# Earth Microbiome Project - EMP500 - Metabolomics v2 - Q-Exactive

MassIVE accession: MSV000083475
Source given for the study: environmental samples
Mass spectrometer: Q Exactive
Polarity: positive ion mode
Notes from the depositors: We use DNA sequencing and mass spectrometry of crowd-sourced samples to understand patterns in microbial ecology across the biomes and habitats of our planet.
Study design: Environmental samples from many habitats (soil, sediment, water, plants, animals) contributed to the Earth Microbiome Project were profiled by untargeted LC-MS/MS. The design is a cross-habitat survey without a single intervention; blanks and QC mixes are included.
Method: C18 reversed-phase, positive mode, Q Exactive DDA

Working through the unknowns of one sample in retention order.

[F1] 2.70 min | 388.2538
Main peaks: 89.0598 [C4H9O2+] / 133.0858 [C6H13O3+]. Other peaks: 87.0443 [C4H7O2+] / 154.0861 / 177.1123 [C8H17O4+] / 186.1125 [C9H16NO3+] / 221.1394 / 293.0572 / 347.1457 / 371.2257.
Best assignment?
[M+NH4]+ of C16H34O9, probably Octaethylene glycol, OCCOCCOCCOCCOCCOCCOCCOCCO. Likely class: Organooxygen compounds. (p = 0.89).
Chance of each structure for C16H34O9 [M+NH4]+: Octaethylene glycol, OCCOCCOCCOCCOCCOCCOCCOCCO 0.89 | none of these 0.11

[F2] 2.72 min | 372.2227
Main peaks: 87.0442 [C4H7O2+] / 89.0597 [C4H9O2+] / 117.0545 [C5H9O3+] / 131.0700 [C6H11O3+] / 133.0859 [C6H13O3+]. Other peaks: 59.0496 [C3H7O+] / 73.0287 [C3H5O2+] / 73.0652 / 90.0630 / 99.0441 / 103.0752 [C5H11O2+] / 107.0701 [C4H11O3+] / 121.0860 / 134.0895 / 137.0485 / 175.0965 [C8H15O4+] / 177.1119 [C8H17O4+] / 207.1225 / 219.1222 / 268.1092 / 290.3246 / 307.1743 [C14H27O7+ (CH7NO2 lost)].
What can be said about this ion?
C15H34NO9+; most likely C15H30O9 as [M+NH4]+. No structure assigned. (p = 0.85).
Chance of each structure for C15H30O9 [M+NH4]+: O=C(O)CCOCCOCCOCCOCCOCCOCCO 0.12 | CC(=O)OCCOCCOCCOCCOCCOCCOCO (in silico) 0.05 | CC(=O)OCOCCOCCOCCOCCOCCOCCO (in silico) 0.04 | none of these 0.79

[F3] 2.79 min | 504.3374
Main peaks: 89.0598 [C4H9O2+] / 133.0859 [C6H13O3+] / 177.1122 [C8H17O4+]. Other peaks: 87.0440 [C4H7O2+] / 131.0699 / 221.1387 / 459.2803 [C20H43O11+ (C2H7N lost)] / 504.3391 [C22H50NO11+ precursor].
What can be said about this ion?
Tentatively CCOCCOCCOCCOCCOCCOCCOCCOCCOCCOCCO (C22H46O11, [M+NH4]+). Likely class: Organooxygen compounds. (p = 0.64).
Chance of each structure for C22H46O11 [M+NH4]+: CCOCCOCCOCCOCCOCCOCCOCCOCCOCCOCCO 0.64 | OCCOCCOCCOCCOCCCCOCCOCCOCCOCCOCCO 0.03 | none of these 0.33

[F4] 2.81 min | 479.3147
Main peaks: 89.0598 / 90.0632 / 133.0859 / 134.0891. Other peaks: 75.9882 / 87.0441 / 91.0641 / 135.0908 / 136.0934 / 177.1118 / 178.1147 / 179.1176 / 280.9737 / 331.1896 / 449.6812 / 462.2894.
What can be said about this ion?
Small ions: 133.0859 C6H13O3+, 89.0598 C4H9O2+, 87.0441 C4H7O2+. Possible markers: 133.0859 (polyethylene glycol unit), 89.0598 (polyethylene glycol unit).

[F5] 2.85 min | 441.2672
Main peaks: 87.0442 [C4H7O2+] / 89.0598 [C4H9O2+] / 133.0859 [C6H13O3+]. Other peaks: 73.0652 [C4H9O+] / 107.0702 / 117.0911 [C6H13O2+] / 131.0700 [C6H11O3+] / 177.1124 [C8H17O4+].
Which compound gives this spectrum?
Composition C20H41O10+; not identified further. Likely class: Organooxygen compounds. (p = 1.00).
Chance of each structure: decaethylene glycol, OCCOCCOCCOCCOCCOCCOCCOCCOCCOCCO as [M+H-H2O]+ 0.20 | CCOCCOCCOCCOCCOCCOCCOCCOCCC(=O)OC as [M+H]+ 0.10 | C=COCCOCCOCCOCCOCCOCCOCCOCCOCCO as [M+H]+ (in silico) 0.07 | 1,4,7,10,13,16,19,22,25,28-decaoxacyclotriacontane, C1COCCOCCOCCOCCOCCOCCOCCOCCOCCO1 as [M+H]+ 0.05 | none of these 0.58

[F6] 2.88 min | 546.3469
Main peaks: 89.0597 [C4H9O2+] / 133.0859 [C6H13O3+]. Other peaks: 87.0441 [C4H7O2+] / 107.0703 / 131.0705 / 177.1120 [C8H17O4+] / 221.1390.
What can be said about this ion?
C24H52NO12+; most likely C24H48O12 as [M+NH4]+. No structure assigned. Likely class: Organooxygen compounds. (p = 0.87).
Chance of each structure: C=COCCOCCOCCOCCOCCOCCOCCOCCOCCOCCOCCO as [M+NH4]+ 0.32 | C1COCCOCCOCCOCCOCCOCCOCCOCCOCCOCCOCCO1 as [M+NH4]+ 0.07 | NCCOCCOCCOCCOCCOCCOCCOCCOCCOCCOCCOCCO as [M+H]+ 0.05 | C=CCOCC(O)COCCOCCOCCOCCOCCOCCOCCOCCOCCO as [M+NH4]+ (in silico) 0.03 | none of these 0.53

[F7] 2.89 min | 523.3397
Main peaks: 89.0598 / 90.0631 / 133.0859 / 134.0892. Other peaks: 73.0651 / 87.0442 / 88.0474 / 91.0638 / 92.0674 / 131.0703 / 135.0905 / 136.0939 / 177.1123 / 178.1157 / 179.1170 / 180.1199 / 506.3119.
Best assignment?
Small ions: 133.0859 C6H13O3+, 89.0598 C4H9O2+, 87.0442 C4H7O2+. Possible markers: 133.0859 (polyethylene glycol unit), 89.0598 (polyethylene glycol unit).

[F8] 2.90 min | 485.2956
Main peaks: 87.0441 [C4H7O2+] / 89.0598 [C4H9O2+] / 133.0860 [C6H13O3+]. Other peaks: 68.0565 / 73.0651 / 76.0939 / 101.0639 / 102.0910 / 107.0703 [C4H11O3+] / 131.0704 [C6H11O3+] / 175.0399 / 175.0963 / 219.0683 / 299.8344 / 392.2936.
What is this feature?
Composition C22H45O11+; not identified further. (p = 0.97).
Chance of each structure: undecaethylene glycol, OCCOCCOCCOCCOCCOCCOCCOCCOCCOCCOCCO as [M+H-H2O]+ 0.30 | C=COCCOCCOCCOCCOCCOCCOCCOCCOCCOCCO as [M+H]+ 0.20 | 1,4,7,10,13,16,19,22,25,28,31-undecaoxacyclotritriacontane, C1COCCOCCOCCOCCOCCOCCOCCOCCOCCOCCO1 as [M+H]+ 0.05 | CCOCCOCCOCCOCCOCCOCCOCCOCCOCCC(=O)OC as [M+H]+ 0.05 | none of these 0.40

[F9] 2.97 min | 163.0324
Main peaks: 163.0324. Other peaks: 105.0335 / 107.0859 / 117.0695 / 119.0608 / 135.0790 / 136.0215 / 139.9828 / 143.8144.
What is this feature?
Neutral losses: HCN to 136.0215.

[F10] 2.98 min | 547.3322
Main peaks: 89.0598 [C4H9O2+] / 133.0859 [C6H13O3+]. Other peaks: 73.0651 / 87.0442 [C4H7O2+] / 131.0703 / 177.1122 [C8H17O4+].
Best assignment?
[M+H]+ of C24H50O13, probably dodecaethylene glycol, OCCOCCOCCOCCOCCOCCOCCOCCOCCOCCOCCOCCO. Likely class: Organooxygen compounds. (p = 0.84).
Chance of each structure for C24H50O13 [M+H]+: dodecaethylene glycol, OCCOCCOCCOCCOCCOCCOCCOCCOCCOCCOCCOCCO 0.84 | none of these 0.16

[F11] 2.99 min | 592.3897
Main peaks: 89.0598 [C4H9O2+] / 133.0859 [C6H13O3+]. Other peaks: 87.0442 [C4H7O2+] / 131.0703 / 175.0967 / 177.1121 [C8H17O4+] / 221.1381 / 547.3293 / 592.3893 [C26H58NO13+ precursor].
Best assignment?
C26H58NO13+; most likely C26H54O13 as [M+NH4]+. No structure assigned. Likely class: Organooxygen compounds. (p = 0.77).
Chance of each structure for C26H54O13 [M+NH4]+: CCOCCOCCOCCOCCOCCOCCOCCOCCOCCOCCOCCOCCO 0.43 | OCCOCCOCCOCCOCCOCCCCOCCOCCOCCOCCOCCOCCO 0.05 | none of these 0.52

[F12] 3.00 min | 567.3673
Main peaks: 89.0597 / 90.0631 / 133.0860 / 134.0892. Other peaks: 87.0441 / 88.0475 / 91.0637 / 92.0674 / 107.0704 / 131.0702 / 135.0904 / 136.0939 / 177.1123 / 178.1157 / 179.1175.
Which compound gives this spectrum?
Small ions: 133.0860 C6H13O3+, 89.0597 C4H9O2+, 87.0441 C4H7O2+. Possible markers: 133.0860 (polyethylene glycol unit), 89.0597 (polyethylene glycol unit).

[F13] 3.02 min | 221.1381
Main peaks: 58.0418 / 73.0287 [C3H5O2+] / 80.0546 / 89.0597 [C4H9O2+]. Other peaks: 71.0495 [C4H7O+] / 87.0441 [C4H7O2+] / 102.0676 / 107.0703 / 115.0753 / 124.0807 / 133.0858 [C6H13O3+ (C4H8O2 lost)] / 177.1120.
What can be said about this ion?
Tentatively 15-Crown-5, C1COCCOCCOCCOCCO1 (C10H20O5, [M+H]+). Likely class: Organooxygen compounds. (p = 0.67).
Chance of each structure: 15-Crown-5, C1COCCOCCOCCOCCO1 as [M+H]+ 0.67 | pentaethylene glycol, OCCOCCOCCOCCOCCO as [M+H-H2O]+ 0.04 | none of these 0.29

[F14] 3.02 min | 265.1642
Main peaks: 73.0287 [C3H5O2+] / 89.0598 [C4H9O2+] / 133.0859 [C6H13O3+]. Other peaks: 58.0418 / 73.0651 / 80.0546 / 87.0442 [C4H7O2+] / 102.0675 / 107.0702 / 124.0807 / 177.1123 [C8H17O4+ (C4H8O2 lost)].
What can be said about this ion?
Tentatively 18-Crown-6, C1COCCOCCOCCOCCOCCO1 (C12H24O6, [M+H]+). (p = 0.61).
Chance of each structure for C12H24O6 [M+H]+: 18-Crown-6, C1COCCOCCOCCOCCOCCO1 0.61 | none of these 0.39

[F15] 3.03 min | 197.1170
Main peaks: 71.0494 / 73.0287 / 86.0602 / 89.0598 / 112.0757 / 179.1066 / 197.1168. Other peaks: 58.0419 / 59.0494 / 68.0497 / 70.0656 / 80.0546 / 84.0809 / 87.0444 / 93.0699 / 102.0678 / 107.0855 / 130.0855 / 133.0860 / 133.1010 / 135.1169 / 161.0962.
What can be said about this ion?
Composition C11H17O3+; not identified further.
